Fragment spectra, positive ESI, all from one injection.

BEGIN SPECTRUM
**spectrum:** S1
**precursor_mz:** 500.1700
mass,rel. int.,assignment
140.0419,7,
151.0414,9,
153.0535,17,C8H9O3+
167.0704,10,C9H11O3+
179.0036,8,
181.0492,100,C9H9O4+
182.0535,23,
199.0601,23,C9H11O5+
209.1522,17,C13H21O2+
303.0851,15,C16H15O6+ (loss of C6H15NO6)
325.0914,27,C15H17O8+ (loss of C7H13NO4)
327.0878,10,C11H19O11+ (loss of C11H11NO)
337.1053,58,C20H17O5+ (loss of C2H13NO7)
343.1002,28,C15H19O9+ (loss of C7H11NO3)
END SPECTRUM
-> C22H30NO12+; most likely C22H26O12 as [M+NH4]+. No structure assigned. This scan alone may not settle the call. Retention time: 169 s.
Ranked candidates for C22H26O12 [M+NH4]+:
- 4-Hydroxy-2-methoxyphenol 1-O-(6-O-syringoyl)glucoside, COc1cc(O)ccc1OC1OC(COC(=O)c2cc(OC)c(O)c(OC)c2)C(O)C(O)C1O, p=0.21
- COc1cc(OC2OC(COC(=O)c3cc(OC)c(O)c(OC)c3)C(O)C(O)C2O)ccc1O, p=0.10
- COc1ccc(OC2OC(COC(=O)c3cc(OC)c(O)c(OC)c3)C(O)C(O)C2O)c(O)c1, p=0.06
- something else, p=0.63

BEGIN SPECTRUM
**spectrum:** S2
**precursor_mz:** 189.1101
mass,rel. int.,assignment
97.1012,21,C7H13+ (loss of C2H4O4)
107.0845,17,C8H11+ (loss of CH6O4)
108.0883,5,
109.0640,8,C7H9O+ (loss of C2H8O3)
117.0642,5,
125.0953,100,C8H13O+ (loss of CH2O2 + H2O)
126.0995,16,
135.0808,8,C9H11O+ (loss of 3 H2O)
143.1054,12,C8H15O2+ (loss of CH2O2)
153.0915,14,C9H13O2+ (loss of 2 H2O)
154.0900,5,
171.1015,46,C9H15O3+ (loss of H2O)
172.0998,6,
189.1118,42,C9H17O4+ (precursor)
END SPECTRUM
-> [M+H]+ of C9H16O4; best candidate, uncertain: Azelaic acid, O=C(O)CCCCCCCC(=O)O. Retention time: 180 s.
Ranked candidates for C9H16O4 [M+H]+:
- Azelaic acid, O=C(O)CCCCCCCC(=O)O, p=0.68
- something else, p=0.32

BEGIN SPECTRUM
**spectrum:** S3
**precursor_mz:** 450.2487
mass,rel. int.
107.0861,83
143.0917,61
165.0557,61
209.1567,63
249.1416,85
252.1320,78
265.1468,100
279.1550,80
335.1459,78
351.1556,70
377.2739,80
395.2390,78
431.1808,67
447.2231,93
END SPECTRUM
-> Best ion formula, uncertain: C24H36NO7+. Another ion of the same compound would help confirm this. Retention time: 211 s.

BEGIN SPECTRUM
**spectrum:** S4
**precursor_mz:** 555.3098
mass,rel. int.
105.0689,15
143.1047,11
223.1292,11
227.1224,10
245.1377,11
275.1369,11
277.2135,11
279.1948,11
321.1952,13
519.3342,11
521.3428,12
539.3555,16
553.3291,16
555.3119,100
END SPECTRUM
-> Best ion formula, uncertain: C27H48NaO10+. Another ion of the same compound would help confirm this. Retention time: 288 s.

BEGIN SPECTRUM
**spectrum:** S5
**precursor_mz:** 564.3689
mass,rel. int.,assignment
227.1294,64,
245.1376,48,C12H21O5+
363.2090,42,
365.1349,49,
369.2275,62,
371.2426,41,C20H35O6+ (loss of C8H19NO4)
387.2357,100,C20H35O7+ (loss of C8H19NO3)
465.2903,42,
528.2918,45,
529.3383,98,C28H49O9+ (loss of H2O + NH3)
530.3387,91,
547.3497,57,C28H51O10+ (loss of NH3)
561.3408,73,
562.3386,62,
END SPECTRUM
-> Best ion formula, uncertain: C28H54NO10+. This scan alone may not settle the call. Retention time: 300 s.

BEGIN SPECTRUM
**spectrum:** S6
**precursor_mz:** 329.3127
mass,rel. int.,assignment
105.0328,24,
137.1311,5,C10H17+ (loss of C9H24N2O2)
142.0804,5,
149.0591,67,
159.0854,5,
201.1440,8,
243.0703,6,
268.2627,100,C17H34NO+ (loss of C2H7NO)
269.2673,40,
270.2650,13,
275.2009,6,
279.2315,13,
291.2056,5,
329.3157,37,C19H41N2O2+ (precursor)
END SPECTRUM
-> Best ion formula, uncertain: C19H41N2O2+. This scan alone may not settle the call. Retention time: 309 s.
Ranked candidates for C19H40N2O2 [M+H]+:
- N,N-dimethyl-3-(tetradecanoylamino)propan-1-amine oxide, CCCCCCCCCCCCCC(=O)NCCC[N+](C)(C)[O-], p=0.35
- something else, p=0.65

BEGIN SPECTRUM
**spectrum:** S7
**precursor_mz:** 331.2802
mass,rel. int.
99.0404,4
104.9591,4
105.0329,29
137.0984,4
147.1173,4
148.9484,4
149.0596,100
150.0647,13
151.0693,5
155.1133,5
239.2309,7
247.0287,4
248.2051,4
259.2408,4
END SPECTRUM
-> Best ion formula, uncertain: C19H39O4+. This scan alone may not settle the call. Retention time: 346 s.

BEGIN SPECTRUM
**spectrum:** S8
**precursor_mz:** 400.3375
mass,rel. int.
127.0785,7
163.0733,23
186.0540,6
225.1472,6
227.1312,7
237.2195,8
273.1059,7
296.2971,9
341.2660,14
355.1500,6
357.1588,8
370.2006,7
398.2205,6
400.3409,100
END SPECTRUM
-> Best ion formula, uncertain: C23H46NO4+. This scan alone may not settle the call. Retention time: 358 s.

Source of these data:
Source: Homo sapiens
Instrument: maXis
Material: skin swab
Project: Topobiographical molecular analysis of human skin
